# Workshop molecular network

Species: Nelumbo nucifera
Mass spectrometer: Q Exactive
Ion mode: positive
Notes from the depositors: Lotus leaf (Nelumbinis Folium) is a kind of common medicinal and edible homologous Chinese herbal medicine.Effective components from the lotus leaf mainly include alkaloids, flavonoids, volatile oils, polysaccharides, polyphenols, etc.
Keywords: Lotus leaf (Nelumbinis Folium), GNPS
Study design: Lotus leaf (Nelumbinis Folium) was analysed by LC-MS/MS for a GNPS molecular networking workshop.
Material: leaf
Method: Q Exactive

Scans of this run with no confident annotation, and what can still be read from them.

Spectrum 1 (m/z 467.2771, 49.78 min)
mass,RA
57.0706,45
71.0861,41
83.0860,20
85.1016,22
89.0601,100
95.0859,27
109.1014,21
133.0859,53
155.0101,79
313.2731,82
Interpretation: Probably LPG 16:0, C22H45O9P, as [M+H-H2O]+.
Fragment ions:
57.0706 C4H9+
71.0861 C5H11+
83.0860 C6H11+
85.1016 C6H13+
89.0601 C4H9O2+
95.0859 C7H11+
109.1014 C8H13+
133.0859 C6H13O3+
155.0101 C3H8O5P+
313.2731 C19H37O3+ (C3H7O5P lost)

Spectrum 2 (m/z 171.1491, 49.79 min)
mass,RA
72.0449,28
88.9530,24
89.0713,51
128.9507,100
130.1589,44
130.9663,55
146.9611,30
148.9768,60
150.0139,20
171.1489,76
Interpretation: Composition C9H19N2O+; not identified further. A better scan would help confirm this. Some main peaks are unassigned, so the spectrum may be mixed.

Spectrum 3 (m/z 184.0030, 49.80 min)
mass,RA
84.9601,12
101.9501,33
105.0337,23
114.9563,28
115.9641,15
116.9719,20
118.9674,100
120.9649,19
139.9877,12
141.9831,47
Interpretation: Likely inorganic or metal-containing ion.

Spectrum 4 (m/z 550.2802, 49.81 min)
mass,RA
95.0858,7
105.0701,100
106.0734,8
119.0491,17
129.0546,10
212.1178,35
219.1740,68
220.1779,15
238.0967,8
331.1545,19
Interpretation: Fragments with one fitting formula: 129.0546 C6H9O3+, 105.0701 C8H9+, 95.0858 C7H11+. Formula: undetermined. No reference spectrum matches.

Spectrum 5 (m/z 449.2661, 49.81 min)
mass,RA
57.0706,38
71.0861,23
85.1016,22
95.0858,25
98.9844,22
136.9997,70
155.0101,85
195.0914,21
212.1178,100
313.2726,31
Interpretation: Fragments with one fitting formula: 95.0858 C7H11+, 85.1016 C6H13+, 71.0861 C5H11+. Ranked ion formulas (unconfirmed): C27H38NaO4+ 0.11. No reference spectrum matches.

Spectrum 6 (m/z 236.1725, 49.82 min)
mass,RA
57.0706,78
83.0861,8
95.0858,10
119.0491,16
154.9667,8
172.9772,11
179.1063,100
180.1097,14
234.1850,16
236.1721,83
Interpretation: Likely 3,5-Ditert-butyl-4-hydroxybenzaldehyde, CC(C)(C)c1cc(C=O)cc(C(C)(C)C)c1O (C15H22O2, [M+H]+). What was isolated is the M+1 isotope of that ion.

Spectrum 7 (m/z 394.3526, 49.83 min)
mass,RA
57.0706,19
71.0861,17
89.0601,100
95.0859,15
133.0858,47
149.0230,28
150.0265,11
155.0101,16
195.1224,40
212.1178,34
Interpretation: Tentative composition C21H48NO5+.
Fragment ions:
57.0706 C4H9+
71.0861 C5H11+
95.0859 C7H11+
195.1224 C8H19O5+ (C13H29N lost)
Candidates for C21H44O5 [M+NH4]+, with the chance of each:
0.29 2-[2-[2-(2-tridecoxyethoxy)ethoxy]ethoxy]ethanol, CCCCCCCCCCCCCOCCOCCOCCOCCO
0.71 other

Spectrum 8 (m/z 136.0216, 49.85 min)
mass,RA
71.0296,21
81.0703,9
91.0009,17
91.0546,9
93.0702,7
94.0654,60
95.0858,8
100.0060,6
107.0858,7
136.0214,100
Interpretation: Tentative composition C7H6NS+. This spectrum alone may not be enough to confirm it.

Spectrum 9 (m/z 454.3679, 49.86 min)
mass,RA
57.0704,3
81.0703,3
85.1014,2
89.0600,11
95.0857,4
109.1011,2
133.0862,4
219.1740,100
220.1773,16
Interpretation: Tentative composition C30H48NO2+.
Fragment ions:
95.0857 C7H11+
219.1740 C15H23O+

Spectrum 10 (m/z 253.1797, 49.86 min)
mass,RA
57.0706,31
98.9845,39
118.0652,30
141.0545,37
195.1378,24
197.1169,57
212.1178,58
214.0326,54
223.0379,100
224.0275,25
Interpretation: C15H25O3+; most likely C15H24O3 as [M+H]+. No structure assigned. Some main peaks are unassigned, so the spectrum may be mixed.

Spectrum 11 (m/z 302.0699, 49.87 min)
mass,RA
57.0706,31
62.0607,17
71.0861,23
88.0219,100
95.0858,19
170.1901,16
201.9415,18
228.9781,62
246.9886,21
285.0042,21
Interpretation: Fragments with one fitting formula: 95.0858 C7H11+. Formula: undetermined. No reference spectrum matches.

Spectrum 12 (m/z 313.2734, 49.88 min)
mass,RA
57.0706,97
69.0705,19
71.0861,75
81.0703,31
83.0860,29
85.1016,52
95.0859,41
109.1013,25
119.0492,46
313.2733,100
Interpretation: Probably MG 16:0, C19H38O4, as [M+H-H2O]+.
Fragment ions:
57.0706 C4H9+
69.0705 C5H9+
71.0861 C5H11+
81.0703 C6H9+
83.0860 C6H11+
85.1016 C6H13+
95.0859 C7H11+
109.1013 C8H13+
313.2733 C19H37O3+ precursor

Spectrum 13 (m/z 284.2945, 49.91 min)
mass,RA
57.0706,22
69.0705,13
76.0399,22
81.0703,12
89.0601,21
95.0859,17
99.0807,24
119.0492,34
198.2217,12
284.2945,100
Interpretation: C18H38NO+; most likely C18H37NO as [M+H]+. No structure assigned.
Fragment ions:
57.0706 C4H9+
69.0705 C5H9+
81.0703 C6H9+
95.0859 C7H11+ (C11H27NO lost)
99.0807 C6H11O+ (C12H27N lost)
198.2217 C13H28N+ (C5H10O lost)
284.2945 C18H38NO+ precursor

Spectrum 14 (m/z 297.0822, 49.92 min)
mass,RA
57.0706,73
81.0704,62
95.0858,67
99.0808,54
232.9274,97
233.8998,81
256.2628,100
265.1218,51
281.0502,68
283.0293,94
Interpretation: Fragments with one fitting formula: 95.0858 C7H11+, 81.0704 C6H9+. Formula: undetermined. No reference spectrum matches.

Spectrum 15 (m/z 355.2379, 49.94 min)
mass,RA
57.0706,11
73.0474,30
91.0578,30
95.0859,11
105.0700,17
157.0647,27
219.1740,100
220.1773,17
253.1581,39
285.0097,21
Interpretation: Tentative composition C22H31N2O2+. This spectrum alone may not be enough to confirm it.
Fragment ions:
57.0706 C4H9+
95.0859 C7H11+
105.0700 C8H9+
157.0647 C11H9O+ (C11H22N2O lost)
219.1740 C15H23O+ (C7H8N2O lost)
253.1581 C18H21O+ (C4H10N2O lost)
Candidates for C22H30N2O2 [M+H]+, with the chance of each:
0.17 1-[(3,5-ditert-butyl-4-hydroxyphenyl)methyl]-3-phenylurea, CC(C)(C)c1cc(CNC(=O)Nc2ccccc2)cc(C(C)(C)C)c1O
0.83 other

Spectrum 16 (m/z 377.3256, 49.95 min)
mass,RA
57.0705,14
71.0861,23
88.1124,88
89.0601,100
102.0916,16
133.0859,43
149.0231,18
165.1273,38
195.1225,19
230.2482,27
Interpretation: C21H45O5+; most likely C21H44O5 as [M+H]+. No structure assigned. Class: Organooxygen compounds.
Fragment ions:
57.0705 C4H9+
71.0861 C5H11+
165.1273 C11H17O+
195.1225 C8H19O5+ (C13H26 lost)
Candidates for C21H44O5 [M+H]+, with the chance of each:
0.38 2-[2-[2-(2-tridecoxyethoxy)ethoxy]ethoxy]ethanol, CCCCCCCCCCCCCOCCOCCOCCOCCO
0.05 2-[2-[2-(2-tridecan-6-yloxyethoxy)ethoxy]ethoxy]ethanol, CCCCCCCC(CCCCC)OCCOCCOCCOCCO
0.04 2-[2-[2-(2-tridecan-5-yloxyethoxy)ethoxy]ethoxy]ethanol, CCCCCCCCC(CCCC)OCCOCCOCCOCCO
0.04 2-[2-[2-(2-tridecan-7-yloxyethoxy)ethoxy]ethoxy]ethanol, CCCCCCC(CCCCCC)OCCOCCOCCOCCO
0.04 1-[2-[2-[2-(2-pentoxyethoxy)ethoxy]ethoxy]ethoxy]octane, CCCCCCCCOCCOCCOCCOCCOCCCCC
0.45 other

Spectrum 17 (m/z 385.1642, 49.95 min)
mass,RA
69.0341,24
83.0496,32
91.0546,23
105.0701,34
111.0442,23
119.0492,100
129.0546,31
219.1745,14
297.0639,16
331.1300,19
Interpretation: C22H25O6+; most likely C22H24O6 as [M+H]+. No structure assigned.
Fragment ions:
69.0341 C4H5O+
83.0496 C5H7O+
91.0546 C7H7+
105.0701 C8H9+
111.0442 C6H7O2+
119.0492 C8H7O+
129.0546 C6H9O3+

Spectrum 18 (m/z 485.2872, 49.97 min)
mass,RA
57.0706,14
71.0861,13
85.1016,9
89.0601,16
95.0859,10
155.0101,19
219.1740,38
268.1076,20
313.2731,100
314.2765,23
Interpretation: Probably LPG 16:0, C22H45O9P, as [M+H]+.
Fragment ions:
57.0706 C4H9+
71.0861 C5H11+
85.1016 C6H13+
89.0601 C4H9O2+
95.0859 C7H11+
155.0101 C3H8O5P+
219.1740 C15H23O+
313.2731 C19H37O3+ (C3H9O6P lost)

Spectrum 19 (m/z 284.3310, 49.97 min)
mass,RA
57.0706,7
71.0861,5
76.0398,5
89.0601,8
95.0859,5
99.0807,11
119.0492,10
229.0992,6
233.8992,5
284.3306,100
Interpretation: Tentative composition C19H42N+.

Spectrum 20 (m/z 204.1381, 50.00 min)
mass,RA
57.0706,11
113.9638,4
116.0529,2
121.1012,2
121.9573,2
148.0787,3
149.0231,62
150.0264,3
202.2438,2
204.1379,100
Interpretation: Tentative composition C13H18NO+.

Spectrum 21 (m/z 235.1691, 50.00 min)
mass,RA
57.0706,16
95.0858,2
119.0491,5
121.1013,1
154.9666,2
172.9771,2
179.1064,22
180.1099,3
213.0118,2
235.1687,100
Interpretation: [M+H]+ of C15H22O2; a weak lead is 3,5-Ditert-butyl-4-hydroxybenzaldehyde, CC(C)(C)c1cc(C=O)cc(C(C)(C)C)c1O or something close to it.
Fragment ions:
57.0706 C4H9+ (C11H14O2 lost)
95.0858 C7H11+ (C8H12O2 lost)
119.0491 C8H7O+ (C7H16O lost)
121.1013 C9H13+ (C6H10O2 lost)
179.1064 C11H15O2+ (C4H8 lost)
235.1687 C15H23O2+ precursor
Candidates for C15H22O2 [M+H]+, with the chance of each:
0.41 3,5-Ditert-butyl-4-hydroxybenzaldehyde, CC(C)(C)c1cc(C=O)cc(C(C)(C)C)c1O
0.06 3,5-Di-tert-butylsalicylaldehyde, CC(C)(C)c1cc(C=O)c(O)c(C(C)(C)C)c1
0.53 other

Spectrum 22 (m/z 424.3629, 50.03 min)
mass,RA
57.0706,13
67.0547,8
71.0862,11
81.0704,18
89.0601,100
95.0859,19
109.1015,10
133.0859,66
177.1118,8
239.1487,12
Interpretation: [M+NH4]+ of C22H46O6; probably Laureth-5, CCCCCCCCCCCCOCCOCCOCCOCCOCCO or a near isomer. Class: Organooxygen compounds.
Fragment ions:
57.0706 C4H9+
67.0547 C5H7+
71.0862 C5H11+
81.0704 C6H9+
95.0859 C7H11+
109.1015 C8H13+
239.1487 C10H23O6+ (C12H27N lost)
Candidates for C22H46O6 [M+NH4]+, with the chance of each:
0.09 Laureth-5, CCCCCCCCCCCCOCCOCCOCCOCCOCCO
0.08 CCCCCCCCCCC(C)OCCOCCOCCOCCOCCO
0.05 CCCCCCCCCC(CC)OCCOCCOCCOCCOCCO
0.78 other

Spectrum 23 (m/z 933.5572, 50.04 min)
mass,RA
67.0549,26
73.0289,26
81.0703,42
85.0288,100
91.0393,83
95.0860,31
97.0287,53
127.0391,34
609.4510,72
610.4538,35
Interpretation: Losses from the precursor: C12H20O10 to 609.4510. Fragments with one fitting formula: 127.0391 C6H7O3+, 97.0287 C5H5O2+, 95.0860 C7H11+, 91.0393 C3H7O3+, 85.0288 C4H5O2+, 81.0703 C6H9+, 73.0289 C3H5O2+. Formula: undetermined. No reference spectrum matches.

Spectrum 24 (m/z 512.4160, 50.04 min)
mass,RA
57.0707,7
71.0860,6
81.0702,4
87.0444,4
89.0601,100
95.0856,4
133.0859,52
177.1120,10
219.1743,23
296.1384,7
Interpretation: Tentative composition C26H58NO8+.
Fragment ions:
57.0707 C4H9+
71.0860 C5H11+
81.0702 C6H9+
87.0444 C4H7O2+
89.0601 C4H9O2+
95.0856 C7H11+
133.0859 C6H13O3+
177.1120 C8H17O4+
219.1743 C15H23O+
Candidates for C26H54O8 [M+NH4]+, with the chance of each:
0.35 Dodecylheptaglycol, CCCCCCCCCCCCOCCOCCOCCOCCOCCOCCOCCO
0.65 other

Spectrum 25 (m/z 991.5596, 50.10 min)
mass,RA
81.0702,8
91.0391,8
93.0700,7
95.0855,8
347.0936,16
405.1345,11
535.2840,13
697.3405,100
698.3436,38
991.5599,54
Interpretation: Fragments with one fitting formula: 95.0855 C7H11+, 93.0700 C7H9+, 91.0391 C3H7O3+, 81.0702 C6H9+. Formula: undetermined. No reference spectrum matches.

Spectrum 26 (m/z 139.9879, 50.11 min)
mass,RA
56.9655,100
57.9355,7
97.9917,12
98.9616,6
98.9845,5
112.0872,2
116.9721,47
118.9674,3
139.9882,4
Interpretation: Likely inorganic or metal-containing ion.

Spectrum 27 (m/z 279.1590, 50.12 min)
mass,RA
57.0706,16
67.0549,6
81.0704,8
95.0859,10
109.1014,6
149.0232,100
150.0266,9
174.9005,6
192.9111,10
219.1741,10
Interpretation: C16H23O4+; most likely C16H22O4 as [M+H]+. No structure assigned. Class: Benzene and substituted derivatives.
Fragment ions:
57.0706 C4H9+
67.0549 C5H7+
81.0704 C6H9+ (C10H14O4 lost)
95.0859 C7H11+ (C9H12O4 lost)
109.1014 C8H13+ (C8H10O4 lost)
149.0232 C8H5O3+ (C8H18O lost)
Candidates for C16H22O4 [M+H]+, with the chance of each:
0.30 Dibutyl phthalate, CCCCOC(=O)c1ccccc1C(=O)OCCCC
0.08 Diisobutyl phthalate, CC(C)COC(=O)c1ccccc1C(=O)OCC(C)C
0.62 other

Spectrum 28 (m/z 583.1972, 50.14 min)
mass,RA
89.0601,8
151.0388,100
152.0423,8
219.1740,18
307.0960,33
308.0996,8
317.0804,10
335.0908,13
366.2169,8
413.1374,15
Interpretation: Fragments with one fitting formula: 151.0388 C8H7O3+, 89.0601 C4H9O2+. Formula: undetermined. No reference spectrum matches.

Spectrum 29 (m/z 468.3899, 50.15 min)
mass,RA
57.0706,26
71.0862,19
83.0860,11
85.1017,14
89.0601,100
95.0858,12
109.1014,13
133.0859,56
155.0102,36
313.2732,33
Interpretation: C24H54NO7+; most likely C24H50O7 as [M+NH4]+. No structure assigned. Class: Organooxygen compounds.
Fragment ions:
57.0706 C4H9+
71.0862 C5H11+
83.0860 C6H11+
85.1017 C6H13+
95.0858 C7H11+
109.1014 C8H13+
Candidates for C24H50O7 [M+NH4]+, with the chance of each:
0.16 Hexaethylene glycol monododecyl ether, CCCCCCCCCCCCOCCOCCOCCOCCOCCOCCO
0.06 CCCCCCCC(CCCC)OCCOCCOCCOCCOCCOCCO
0.05 CCCCCCCCCCC(C)OCCOCCOCCOCCOCCOCCO (in silico)
0.73 other

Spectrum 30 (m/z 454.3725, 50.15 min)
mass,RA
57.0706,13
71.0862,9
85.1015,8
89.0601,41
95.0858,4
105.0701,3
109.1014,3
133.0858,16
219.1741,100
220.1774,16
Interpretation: Fragments with one fitting formula: 133.0858 C6H13O3+, 89.0601 C4H9O2+, 85.1015 C6H13+. Commonly read as 133.0858 (polyethylene glycol unit), 89.0601 (polyethylene glycol unit), though other structures fit. Formula: undetermined. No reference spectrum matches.
